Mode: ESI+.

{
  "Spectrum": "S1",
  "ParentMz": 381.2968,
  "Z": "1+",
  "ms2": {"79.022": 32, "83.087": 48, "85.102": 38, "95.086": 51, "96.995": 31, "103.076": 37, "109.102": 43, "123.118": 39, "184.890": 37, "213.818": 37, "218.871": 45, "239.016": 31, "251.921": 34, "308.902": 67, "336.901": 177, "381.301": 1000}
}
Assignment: Best ion formula, uncertain: C21H42NaO4+. This scan alone may not settle the call. RT = 8.5 min

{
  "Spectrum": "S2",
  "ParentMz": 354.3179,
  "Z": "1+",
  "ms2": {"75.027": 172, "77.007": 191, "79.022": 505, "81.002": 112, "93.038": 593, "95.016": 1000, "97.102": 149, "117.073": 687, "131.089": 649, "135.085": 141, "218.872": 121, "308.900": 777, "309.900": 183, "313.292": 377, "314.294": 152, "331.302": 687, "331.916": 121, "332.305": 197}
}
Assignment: Small ions: 97.102 C7H13+. Formula: undetermined. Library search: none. RT = 8.5 min

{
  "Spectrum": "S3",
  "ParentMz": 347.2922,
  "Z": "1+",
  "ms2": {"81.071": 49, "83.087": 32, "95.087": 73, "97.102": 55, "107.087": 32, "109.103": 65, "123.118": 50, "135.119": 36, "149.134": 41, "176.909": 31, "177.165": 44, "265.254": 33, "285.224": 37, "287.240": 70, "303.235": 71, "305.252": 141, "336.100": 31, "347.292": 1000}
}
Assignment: Best ion formula, uncertain: C21H40NaO2+. Another ion of the same compound would help confirm this. RT = 8.5 min

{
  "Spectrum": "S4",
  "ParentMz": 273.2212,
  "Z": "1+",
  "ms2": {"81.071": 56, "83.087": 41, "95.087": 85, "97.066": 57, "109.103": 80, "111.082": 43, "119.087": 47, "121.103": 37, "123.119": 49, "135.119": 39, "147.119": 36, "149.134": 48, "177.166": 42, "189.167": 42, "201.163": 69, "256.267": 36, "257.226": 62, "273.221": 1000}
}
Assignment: The ion is C19H29O+. RT = 8.6 min

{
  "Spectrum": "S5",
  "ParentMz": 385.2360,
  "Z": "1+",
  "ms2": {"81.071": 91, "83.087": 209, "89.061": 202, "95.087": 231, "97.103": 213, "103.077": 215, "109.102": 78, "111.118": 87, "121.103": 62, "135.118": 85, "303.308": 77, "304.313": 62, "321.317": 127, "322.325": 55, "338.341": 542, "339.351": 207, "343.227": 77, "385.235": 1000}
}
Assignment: Best ion formula, uncertain: C22H34NaO4+. This scan alone may not settle the call. RT = 8.6 min

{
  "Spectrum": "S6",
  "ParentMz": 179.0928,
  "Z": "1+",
  "ms2": {"95.061": [251, "C5H7N2+ loss of C3H4N2O"], "97.076": [135, "C5H9N2+ loss of C3H2N2O"], "110.071": [122, "C5H8N3+ loss of C3H3NO"], "111.092": [66, "C6H11N2+ loss of C2N2O"], "112.087": [64, "C5H10N3+ loss of C3HNO"], "116.972": 217, "119.049": 124, "120.056": [60, "C6H6N3+ loss of C2H5NO"], "136.087": [145, "C7H10N3+ loss of HNCO"], "137.082": [1000, "C6H9N4+ loss of C2H2O"], "138.067": [56, "C6H8N3O+ loss of C2H3N"], "138.086": 70, "138.102": 146, "139.097": 168, "139.988": 84, "155.974": 91, "162.102": 57, "179.093": [199, "C8H11N4O+ (precursor)"]}
}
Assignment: Likely formula C8H10N4O ([M+H]+, ion C8H11N4O+). RT = 8.6 min

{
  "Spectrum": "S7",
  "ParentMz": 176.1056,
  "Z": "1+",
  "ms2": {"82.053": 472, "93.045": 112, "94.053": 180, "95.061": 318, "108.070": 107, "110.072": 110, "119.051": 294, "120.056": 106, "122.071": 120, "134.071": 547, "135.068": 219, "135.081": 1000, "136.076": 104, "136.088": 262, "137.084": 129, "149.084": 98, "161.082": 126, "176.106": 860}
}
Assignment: Small ions: 134.071 C7H8N3+, 122.071 C6H8N3+, 110.072 C5H8N3+. Formula: undetermined. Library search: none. RT = 8.6 min

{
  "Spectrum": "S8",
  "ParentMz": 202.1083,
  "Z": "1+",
  "ms2": {"83.062": [54, "C4H7N2+ loss of C6H5N3"], "107.062": 55, "110.073": [57, "C5H8N3+ loss of C5H4N2"], "120.057": 192, "121.065": 59, "122.073": 91, "134.073": 142, "135.068": 100, "136.089": 79, "160.089": 63, "161.082": [1000, "C8H9N4+ loss of C2H3N"], "162.079": 63, "162.091": [138, "C8H10N4+•"], "163.100": 90, "164.107": 53, "175.098": [101, "C9H11N4+ loss of HCN"], "179.093": 176, "202.109": [536, "C10H12N5+ (precursor)"]}
}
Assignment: Best ion formula, uncertain: C10H12N5+. Another ion of the same compound would help confirm this. RT = 8.7 min

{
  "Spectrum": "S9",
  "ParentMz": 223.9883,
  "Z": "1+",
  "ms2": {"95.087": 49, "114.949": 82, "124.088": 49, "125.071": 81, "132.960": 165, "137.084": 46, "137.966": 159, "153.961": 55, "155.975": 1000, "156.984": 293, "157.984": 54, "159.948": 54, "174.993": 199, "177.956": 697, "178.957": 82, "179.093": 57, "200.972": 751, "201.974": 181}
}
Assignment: Likely inorganic or metal-containing ion. RT = 8.7 min

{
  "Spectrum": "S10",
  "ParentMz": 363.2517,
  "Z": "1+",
  "ms2": {"81.071": 25, "90.978": 27, "95.087": 23, "109.102": [45, "C8H13+"], "110.073": 26, "139.002": 35, "149.023": [1000, "C8H5O3+"], "150.028": 52, "158.966": 46, "197.780": 23, "251.129": [131, "C14H19O4+ loss of C8H16"], "252.137": 23, "263.210": 24, "317.287": 46, "323.170": 30, "339.164": 39, "340.171": 120, "363.255": [258, "C22H35O4+ (precursor)"]}
}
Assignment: Best ion formula, uncertain: C22H35O4+. This scan alone may not settle the call. RT = 8.8 min

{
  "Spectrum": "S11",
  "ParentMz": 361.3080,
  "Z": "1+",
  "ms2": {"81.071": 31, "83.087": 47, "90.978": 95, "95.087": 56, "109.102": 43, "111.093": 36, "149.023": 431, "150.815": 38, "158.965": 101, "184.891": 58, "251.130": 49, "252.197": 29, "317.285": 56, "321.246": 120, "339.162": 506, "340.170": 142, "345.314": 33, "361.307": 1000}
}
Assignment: The ion is C22H42NaO2+. Another ion of the same compound would help confirm this. Some main peaks are unassigned, so the spectrum may be mixed. RT = 8.8 min

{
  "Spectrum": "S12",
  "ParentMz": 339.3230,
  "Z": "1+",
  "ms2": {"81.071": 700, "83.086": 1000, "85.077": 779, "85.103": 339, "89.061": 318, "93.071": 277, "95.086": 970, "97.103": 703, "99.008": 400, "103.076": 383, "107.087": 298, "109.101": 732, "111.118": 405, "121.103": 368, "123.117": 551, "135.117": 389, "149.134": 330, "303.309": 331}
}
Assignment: Small ions: 135.117 C10H15+, 123.117 C9H15+, 109.101 C8H13+, 103.076 C5H11O2+, 99.008 C4H3O3+, 95.086 C7H11+, 85.077 C4H9N2+, 83.086 C6H11+. Formula: undetermined. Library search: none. RT = 8.8 min

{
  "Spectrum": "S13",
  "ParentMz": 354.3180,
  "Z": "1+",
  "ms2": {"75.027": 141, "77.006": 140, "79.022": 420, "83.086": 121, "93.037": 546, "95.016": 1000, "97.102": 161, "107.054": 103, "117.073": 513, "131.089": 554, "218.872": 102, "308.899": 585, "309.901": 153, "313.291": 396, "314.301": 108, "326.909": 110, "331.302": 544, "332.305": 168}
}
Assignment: Small ions: 97.102 C7H13+, 83.086 C6H11+. Formula: undetermined. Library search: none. RT = 8.9 min

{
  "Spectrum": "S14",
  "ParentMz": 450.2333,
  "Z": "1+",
  "ms2": {"83.050": 23, "85.077": 37, "89.061": [60, "C4H9O2+"], "110.073": 23, "111.044": [146, "C6H7O2+"], "129.056": 21, "155.070": [1000, "C8H11O3+"], "156.074": 110, "173.081": [213, "C8H13O4+"], "217.107": [178, "C10H17O5+"], "345.156": 26, "389.180": [106, "C18H29O9+ loss of C2H7NO"], "433.206": [772, "C20H33O10+ loss of NH3"], "434.210": 238, "435.217": 26}
}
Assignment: [M+NH4]+ of C20H32O10, probably 1,4,7,14,17,20-hexaoxacyclohexacosane-8,13,21,26-tetrone, O=C1CCCCC(=O)OCCOCCOC(=O)CCCCC(=O)OCCOCCO1. Likely class: Carboxylic acids and derivatives. RT = 8.9 min.
Possible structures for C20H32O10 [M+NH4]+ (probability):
0.74 1,4,7,14,17,20-hexaoxacyclohexacosane-8,13,21,26-tetrone, O=C1CCCCC(=O)OCCOCCOC(=O)CCCCC(=O)OCCOCCO1
0.26 not listed

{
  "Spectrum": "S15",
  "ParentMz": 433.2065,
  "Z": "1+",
  "ms2": {"83.050": [59, "C5H7O+"], "83.086": 21, "101.060": 25, "111.044": [132, "C6H7O2+"], "127.075": 39, "129.055": [59, "C6H9O3+"], "155.070": [1000, "C8H11O3+"], "156.073": 109, "173.081": [234, "C8H13O4+"], "174.084": 21, "199.097": 27, "217.107": [163, "C10H17O5+"], "218.110": 20, "261.132": 29, "311.295": 36, "389.180": [85, "C18H29O9+ loss of C2H4O"], "390.183": 24, "433.206": [375, "C20H33O10+ (precursor)"]}
}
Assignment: Tentatively 1,4,7,14,17,20-hexaoxacyclohexacosane-8,13,21,26-tetrone, O=C1CCCCC(=O)OCCOCCOC(=O)CCCCC(=O)OCCOCCO1 (C20H32O10, [M+H]+). Likely class: Carboxylic acids and derivatives. RT = 8.9 min.
Possible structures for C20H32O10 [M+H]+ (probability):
0.67 1,4,7,14,17,20-hexaoxacyclohexacosane-8,13,21,26-tetrone, O=C1CCCCC(=O)OCCOCCOC(=O)CCCCC(=O)OCCOCCO1
0.33 not listed

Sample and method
Sample origin: Homo sapiens
Instrument: Q Exactive
Study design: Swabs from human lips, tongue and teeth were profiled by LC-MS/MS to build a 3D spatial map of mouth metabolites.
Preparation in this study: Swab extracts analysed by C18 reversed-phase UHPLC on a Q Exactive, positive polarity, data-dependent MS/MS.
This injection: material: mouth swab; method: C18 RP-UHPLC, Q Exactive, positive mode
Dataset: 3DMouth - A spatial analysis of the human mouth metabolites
